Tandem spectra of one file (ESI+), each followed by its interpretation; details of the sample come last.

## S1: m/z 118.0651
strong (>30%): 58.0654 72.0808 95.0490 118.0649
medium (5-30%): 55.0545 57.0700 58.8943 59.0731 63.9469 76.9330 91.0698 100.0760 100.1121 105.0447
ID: Ion formula C8H8N+; adduct and structure open. Eluted at 3.2 min.

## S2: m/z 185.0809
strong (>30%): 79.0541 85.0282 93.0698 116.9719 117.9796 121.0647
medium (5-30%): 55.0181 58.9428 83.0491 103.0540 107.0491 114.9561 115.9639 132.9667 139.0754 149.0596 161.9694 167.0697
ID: Ion formula C9H13O4+; adduct and structure open. Eluted at 3.3 min.
Peak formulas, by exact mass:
55.0181 = C3H3O+
79.0541 = C6H7+
83.0491 = C5H7O+
85.0282 = C4H5O2+
93.0698 = C7H9+ loss of C2H4O4
103.0540 = C8H7+ loss of CH6O4
107.0491 = C7H7O+ loss of C2H6O3
121.0647 = C8H9O+ loss of CH2O2 + H2O
139.0754 = C8H11O2+ loss of CH2O2
149.0596 = C9H9O2+ loss of 2 H2O
167.0697 = C9H11O3+ loss of H2O

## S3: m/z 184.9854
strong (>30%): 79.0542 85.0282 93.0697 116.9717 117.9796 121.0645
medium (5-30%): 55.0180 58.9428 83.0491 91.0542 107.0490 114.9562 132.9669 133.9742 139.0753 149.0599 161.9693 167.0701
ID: Likely inorganic or metal-containing ion. A better scan would help confirm this. Eluted at 3.3 min.

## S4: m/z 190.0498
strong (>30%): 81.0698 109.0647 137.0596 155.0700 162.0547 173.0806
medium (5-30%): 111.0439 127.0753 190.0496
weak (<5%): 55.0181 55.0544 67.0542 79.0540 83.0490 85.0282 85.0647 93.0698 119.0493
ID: [M+H]+ of C10H7NO3; best candidate, uncertain: Kynurenic acid, O=C(O)c1cc(=O)c2ccccc2[nH]1. Some main peaks are unassigned, so the spectrum may be mixed. Eluted at 3.3 min.

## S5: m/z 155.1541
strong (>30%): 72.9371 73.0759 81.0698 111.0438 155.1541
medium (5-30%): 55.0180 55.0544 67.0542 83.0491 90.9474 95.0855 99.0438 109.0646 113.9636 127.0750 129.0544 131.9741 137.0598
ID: Ion formula C9H19N2+; adduct and structure open. A better scan would help confirm this. Eluted at 3.4 min.

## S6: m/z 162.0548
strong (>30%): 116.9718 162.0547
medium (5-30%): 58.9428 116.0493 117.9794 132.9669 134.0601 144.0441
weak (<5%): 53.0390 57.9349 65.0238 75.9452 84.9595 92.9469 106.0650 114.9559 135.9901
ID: Ion C9H8NO2+, likely [M+H]+ of C9H7NO2; structure open. Eluted at 3.4 min.

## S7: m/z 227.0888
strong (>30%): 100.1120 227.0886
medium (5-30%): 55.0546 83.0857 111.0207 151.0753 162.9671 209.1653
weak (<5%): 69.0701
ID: Ion formula C9H16NaO5+; adduct and structure open. This ion alone may not settle the call. Eluted at 3.4 min.

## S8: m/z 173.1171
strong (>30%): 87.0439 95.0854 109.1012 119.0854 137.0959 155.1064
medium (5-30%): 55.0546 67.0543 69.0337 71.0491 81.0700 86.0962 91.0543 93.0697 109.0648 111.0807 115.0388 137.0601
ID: Losses from the precursor: H2O to 155.1064, 2 H2O to 137.0959, 3 H2O to 119.0854, CH2O2 + H2O to 109.1012. Low-mass fragments fit 155.1064 C9H15O2+, 115.0388 C5H7O3+, 111.0807 C7H11O+, 109.1012 C8H13+, 95.0854 C7H11+, 87.0439 C4H7O2+, 81.0700 C6H9+, 71.0491 C4H7O+, 69.0337 C4H5O+, 67.0543 C5H7+, 55.0546 C4H7+. Eluted at 3.4 min.

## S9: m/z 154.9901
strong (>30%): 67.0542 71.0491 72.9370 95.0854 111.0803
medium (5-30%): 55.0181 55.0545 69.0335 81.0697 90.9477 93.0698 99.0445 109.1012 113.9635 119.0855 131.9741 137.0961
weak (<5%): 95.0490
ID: Probably not a sample metabolite as such: iron adduct ion, FeC4H7N2O+. A better scan would help confirm this. Eluted at 3.5 min.

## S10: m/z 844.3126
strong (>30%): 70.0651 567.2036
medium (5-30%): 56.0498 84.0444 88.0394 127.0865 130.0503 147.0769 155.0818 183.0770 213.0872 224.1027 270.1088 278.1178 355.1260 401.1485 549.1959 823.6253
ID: Best ion formula, uncertain: C33H50N9O15S+. Eluted at 3.5 min.
Peak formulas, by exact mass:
56.0498 = C3H6N+
70.0651 = C4H8N+
84.0444 = C4H6NO+
88.0394 = C3H6NO2+
127.0865 = C6H11N2O+
130.0503 = C5H8NO3+
147.0769 = C5H11N2O3+
155.0818 = C7H11N2O2+

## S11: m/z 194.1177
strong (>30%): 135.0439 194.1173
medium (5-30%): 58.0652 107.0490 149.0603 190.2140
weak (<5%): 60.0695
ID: [M]+ of C11H16NO2; best candidate, uncertain: (4-carboxyphenyl)methyl-trimethylazanium, C[N+](C)(C)Cc1ccc(C(=O)O)cc1. Eluted at 3.5 min.
Peak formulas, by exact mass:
58.0652 = C3H8N+
107.0490 = C7H7O+ loss of C4H9NO
135.0439 = C8H7O2+ loss of C3H9N
149.0603 = C9H9O2+ loss of C2H7N
194.1173 = C11H16NO2+ precursor
Structure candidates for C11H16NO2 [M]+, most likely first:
(4-carboxyphenyl)methyl-trimethylazanium, C[N+](C)(C)Cc1ccc(C(=O)O)cc1 57%
(3-carboxyphenyl)methyl-trimethylazanium, C[N+](C)(C)Cc1cccc(C(=O)O)c1 6%
other 37%

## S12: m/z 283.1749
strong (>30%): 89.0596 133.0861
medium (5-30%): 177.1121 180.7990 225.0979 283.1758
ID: [M+H]+ of C12H26O7; probably Hexaethylene glycol, OCCOCCOCCOCCOCCOCCO or a near isomer. Eluted at 3.6 min.
Peak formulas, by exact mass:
89.0596 = C4H9O2+
133.0861 = C6H13O3+
177.1121 = C8H17O4+
283.1758 = C12H27O7+ precursor
Structure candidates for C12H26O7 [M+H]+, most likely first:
Hexaethylene glycol, OCCOCCOCCOCCOCCOCCO 44%
other 56%

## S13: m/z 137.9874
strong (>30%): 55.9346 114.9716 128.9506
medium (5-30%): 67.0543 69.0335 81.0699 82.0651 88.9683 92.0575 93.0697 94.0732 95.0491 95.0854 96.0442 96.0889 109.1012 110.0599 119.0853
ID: Likely inorganic or metal-containing ion. Eluted at 3.6 min.

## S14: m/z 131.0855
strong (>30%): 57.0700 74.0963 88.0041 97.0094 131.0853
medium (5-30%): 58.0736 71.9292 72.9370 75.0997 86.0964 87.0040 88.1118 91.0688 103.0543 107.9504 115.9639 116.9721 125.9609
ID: Best ion formula, uncertain: C10H11+. May be an in-source fragment. Eluted at 3.6 min.

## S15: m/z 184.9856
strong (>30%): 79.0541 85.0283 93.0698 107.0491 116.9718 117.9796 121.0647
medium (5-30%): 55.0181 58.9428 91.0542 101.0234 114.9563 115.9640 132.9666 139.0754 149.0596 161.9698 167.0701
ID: Likely inorganic or metal-containing ion. A better scan would help confirm this. Eluted at 3.7 min.

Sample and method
Sample origin: Mus musculus
Mass spectrometer: Q Exactive
Sample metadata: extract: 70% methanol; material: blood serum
Dataset: BAAT knockout mouse metabolome
Tags: Mouse, bile acid, BAAT
